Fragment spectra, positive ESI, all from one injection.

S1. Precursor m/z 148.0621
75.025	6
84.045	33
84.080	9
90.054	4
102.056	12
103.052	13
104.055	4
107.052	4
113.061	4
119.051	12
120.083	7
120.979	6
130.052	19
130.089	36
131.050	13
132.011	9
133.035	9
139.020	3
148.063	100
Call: Neutral losses: H2O to 130.052, CH2O2 to 102.056, CH2O2 + H2O to 84.045. Small ions: 102.056 C4H8NO2+, 84.080 C5H10N+, 84.045 C4H6NO+. Often a marker: 84.080 (lysine or pipecolate immonium), 84.045 (glutamate or glutamine fragment); isomers are possible. Observed at 33 s.

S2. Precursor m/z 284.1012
83.087	12	C6H11+
114.135	5
115.090	6
125.096	10
135.013	6
135.031	25	C5H3N4O+
136.080	5
137.131	6
141.160	5
152.058	100
153.039	11
153.064	9
163.151	5
164.986	5
165.051	6	C4H9N2O5+
171.138	7
177.163	6
179.127	5
181.155	5
185.149	6
187.117	5
195.178	5
197.015	5
199.167	7
200.134	11
219.013	6
221.048	5
232.037	9
237.128	6
237.227	5
244.083	5
247.247	8
248.247	5
257.250	6
260.125	5
265.252	14
Call: Best ion formula, uncertain: C10H14N5O5+. Observed at 55 s.

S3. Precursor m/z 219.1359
85.063	3
86.097	3	C5H12N+
88.036	4
104.056	4
112.983	4
115.039	3	C5H7O3+
116.033	4	C4H6NO3+
118.084	3
132.103	50	C6H14NO2+ (C3H5NO2 lost)
135.027	4
138.052	4
149.014	2
156.037	4
156.101	4	C8H14NO2+ (CH5NO2 lost)
166.086	2	C9H12NO2+ (2 H2O + NH3 lost)
166.987	3
172.102	2
172.146	2
173.073	3
173.128	33	C8H17N2O2+ (CH2O2 lost)
174.132	4
176.968	2
177.010	3
192.983	4
195.021	3
195.095	2
199.133	3
201.043	4
201.127	3
202.005	2
202.122	4
207.091	3
219.136	100	precursor
Call: C9H19N2O4+; most likely C9H18N2O4 as [M+H]+. No structure assigned. Observed at 78 s.
Ranked candidates for C9H18N2O4 [M+H]+: Serylleucine, CC(C)CC(NC(=O)C(N)CO)C(=O)O: 0.22; CC(C)CC(NC(=O)C(O)CN)C(=O)O: 0.07; not listed: 0.71

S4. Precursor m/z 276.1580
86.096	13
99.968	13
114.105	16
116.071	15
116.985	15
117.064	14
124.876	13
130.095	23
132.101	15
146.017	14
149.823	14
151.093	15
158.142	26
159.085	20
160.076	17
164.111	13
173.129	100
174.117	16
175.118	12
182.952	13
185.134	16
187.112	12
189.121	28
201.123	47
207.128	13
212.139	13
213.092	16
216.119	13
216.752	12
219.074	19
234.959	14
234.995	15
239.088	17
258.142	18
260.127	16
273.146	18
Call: Best ion formula, uncertain: C11H22N3O5+. This scan alone may not settle the call. Observed at 88 s.

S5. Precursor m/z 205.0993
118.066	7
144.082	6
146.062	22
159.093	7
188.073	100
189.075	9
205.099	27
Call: The ion is C11H13N2O2+. This scan alone may not settle the call. Observed at 104 s.

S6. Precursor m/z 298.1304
85.039	4
87.038	5
91.057	5
97.064	6	C6H9O+
103.055	6	C8H7+
110.072	6
115.073	6
120.082	13	C8H10N+
129.066	7
131.059	15
132.104	5
136.076	5	C8H10NO+
151.045	6
156.087	5
173.038	6
174.091	5	C11H12NO+
190.084	6	C11H12NO2+
216.103	10	C13H14NO2+ (CH6O4 lost)
217.077	6
229.128	5
232.096	5	C13H14NO3+ (CH6O3 lost)
233.219	5
234.114	30	C13H16NO3+ (CH2O2 + H2O lost)
236.124	6
239.108	5
239.244	6
245.114	8
250.156	5
252.145	6
255.043	5
262.113	39
279.051	5
279.234	8
280.120	100	C14H18NO5+ (H2O lost)
281.121	12
281.971	6
Call: The ion is C14H20NO6+. This scan alone may not settle the call. Observed at 59 s.

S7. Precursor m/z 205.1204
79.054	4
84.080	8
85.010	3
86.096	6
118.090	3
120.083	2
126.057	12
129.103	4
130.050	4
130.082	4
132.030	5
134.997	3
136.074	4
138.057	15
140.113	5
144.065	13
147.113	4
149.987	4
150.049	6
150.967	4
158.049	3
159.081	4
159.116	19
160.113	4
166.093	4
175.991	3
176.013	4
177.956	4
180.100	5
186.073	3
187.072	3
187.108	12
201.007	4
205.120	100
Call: Best ion formula, uncertain: C8H17N2O4+. This scan alone may not settle the call. Observed at 32 s.

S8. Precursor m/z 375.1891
86.095	24	C5H12N+
88.039	14	C3H6NO2+
102.066	15	C3H8N3O+
118.084	31
136.044	21
136.067	29
143.083	16	C6H11N2O2+
148.063	15
157.097	17	C7H13N2O2+
187.070	23	C7H11N2O4+
187.112	25	C13H15O+
195.078	14
200.110	17
200.141	61
201.091	14	C13H13O2+
214.121	15
217.048	14	C12H9O4+
221.159	18	C8H21N4O3+
225.126	17
228.137	18
229.118	42	C10H17N2O4+
230.114	19	C9H16N3O4+
243.117	20	C7H19N2O7+
243.145	31	C10H19N4O3+
244.168	15
253.122	17
258.113	29
258.146	13	C11H20N3O4+
262.108	25	C14H16NO4+
294.135	17
295.134	16
355.196	28
357.181	26
358.161	30	C15H24N3O7+ (NH3 lost)
373.254	21
375.188	100	precursor
Call: Best ion formula, uncertain: C15H27N4O7+. This scan alone may not settle the call. Observed at 95 s.
Ranked candidates for C15H26N4O7 [M+H]+: Gln-Glu-Val, CC(C)C(NC(=O)C(CCC(=O)O)NC(=O)C(N)CCC(N)=O)C(=O)O: 0.22; Glu-Gln-Val, CC(C)C(NC(=O)C(CCC(N)=O)NC(=O)C(N)CCC(=O)O)C(=O)O: 0.06; not listed: 0.72

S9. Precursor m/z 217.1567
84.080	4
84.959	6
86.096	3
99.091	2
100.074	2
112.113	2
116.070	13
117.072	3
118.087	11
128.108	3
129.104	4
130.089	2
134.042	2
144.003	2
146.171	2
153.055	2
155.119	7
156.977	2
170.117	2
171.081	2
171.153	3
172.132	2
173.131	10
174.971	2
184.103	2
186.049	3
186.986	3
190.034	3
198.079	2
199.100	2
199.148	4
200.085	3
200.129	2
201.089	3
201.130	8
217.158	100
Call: Neutral losses: NH3 to 200.129. Small ions: 155.119 C8H15N2O+, 129.104 C6H13N2O+, 118.087 C5H12NO2+, 112.113 C7H14N+. Observed at 22 s.

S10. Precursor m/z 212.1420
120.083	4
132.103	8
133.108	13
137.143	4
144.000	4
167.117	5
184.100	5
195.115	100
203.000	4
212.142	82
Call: Formula candidates: C8H23NO3P+, score 0.43. Neutral losses: NH3 to 195.115. Small ions: 132.103 C6H14NO2+. Observed at 35 s.

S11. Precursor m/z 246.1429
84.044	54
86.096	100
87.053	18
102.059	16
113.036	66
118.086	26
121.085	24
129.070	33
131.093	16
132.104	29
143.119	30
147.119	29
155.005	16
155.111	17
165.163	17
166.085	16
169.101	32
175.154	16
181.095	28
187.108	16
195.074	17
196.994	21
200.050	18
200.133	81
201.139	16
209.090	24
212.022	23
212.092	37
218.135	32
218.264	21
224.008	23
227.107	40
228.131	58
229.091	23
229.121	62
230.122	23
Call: Neutral losses: H2O to 228.131. Small ions: 121.085 C5H13O3+, 118.086 C5H12NO2+, 86.096 C5H12N+. Often a marker: 86.096 (leucine or isoleucine immonium); isomers are possible. Observed at 43 s.

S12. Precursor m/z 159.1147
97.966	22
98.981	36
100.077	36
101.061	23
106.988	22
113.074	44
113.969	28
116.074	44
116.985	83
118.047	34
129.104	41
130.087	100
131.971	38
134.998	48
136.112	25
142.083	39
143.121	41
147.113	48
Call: Neutral losses: CH2O to 129.104, C2H6O to 113.074. Small ions: 129.104 C6H13N2O+. Observed at 34 s.

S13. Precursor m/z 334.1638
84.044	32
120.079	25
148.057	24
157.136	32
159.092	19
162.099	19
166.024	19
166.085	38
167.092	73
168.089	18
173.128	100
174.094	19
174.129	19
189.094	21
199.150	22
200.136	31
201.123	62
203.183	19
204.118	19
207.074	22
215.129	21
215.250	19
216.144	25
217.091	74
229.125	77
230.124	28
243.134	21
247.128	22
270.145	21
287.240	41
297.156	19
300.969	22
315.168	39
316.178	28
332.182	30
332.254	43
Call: Best ion formula, uncertain: C13H24N3O7+. This scan alone may not settle the call. Observed at 68 s.

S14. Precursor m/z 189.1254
86.097	30	C5H12N+
132.103	58	C6H14NO2+ (C2H3NO lost)
143.119	90	C7H15N2O+ (CH2O2 lost)
144.122	10
171.115	11
189.125	100	precursor
Call: [M+H]+ of C8H16N2O3; probably Gly-Leu, CC(C)CC(NC(=O)CN)C(=O)O or a near isomer. Class: Carboxylic acids and derivatives. Observed at 86 s.
Ranked candidates for C8H16N2O3 [M+H]+: Gly-Leu, CC(C)CC(NC(=O)CN)C(=O)O: 0.82; Gly-Ile, CCC(C)C(NC(=O)CN)C(=O)O: 0.04; not listed: 0.14

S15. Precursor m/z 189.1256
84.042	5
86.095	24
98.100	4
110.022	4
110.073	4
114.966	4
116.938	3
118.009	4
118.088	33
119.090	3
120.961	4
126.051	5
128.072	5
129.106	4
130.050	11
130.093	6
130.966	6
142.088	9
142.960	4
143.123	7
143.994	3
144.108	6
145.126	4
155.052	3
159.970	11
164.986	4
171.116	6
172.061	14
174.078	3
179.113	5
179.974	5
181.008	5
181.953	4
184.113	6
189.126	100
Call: Neutral losses: H2O to 171.116. Small ions: 128.072 C6H10NO2+. Observed at 26 s.

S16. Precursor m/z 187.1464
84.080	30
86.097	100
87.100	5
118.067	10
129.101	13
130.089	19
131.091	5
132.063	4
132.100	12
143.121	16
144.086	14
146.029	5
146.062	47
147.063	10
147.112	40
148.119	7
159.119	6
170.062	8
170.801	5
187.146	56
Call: Small ions: 86.097 C5H12N+. Often a marker: 86.097 (leucine or isoleucine immonium); isomers are possible. Observed at 102 s.

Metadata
Sample origin: Mus musculus
Mass spectrometer: maXis
Study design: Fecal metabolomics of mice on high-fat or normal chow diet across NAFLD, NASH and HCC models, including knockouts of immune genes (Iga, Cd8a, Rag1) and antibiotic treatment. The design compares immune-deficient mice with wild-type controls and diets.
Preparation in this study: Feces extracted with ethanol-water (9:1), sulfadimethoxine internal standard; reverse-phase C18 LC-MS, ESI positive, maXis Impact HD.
Extract: ethanol-water (9:1)
Treatment: high-fat diet
Method: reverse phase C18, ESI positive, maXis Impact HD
Material: feces
Health: NASH, HCC, CD8KO
Time: 11 months
Antibiotics: none
Strain: C57Bl/6
Genotype: Cd8a knockout
Project: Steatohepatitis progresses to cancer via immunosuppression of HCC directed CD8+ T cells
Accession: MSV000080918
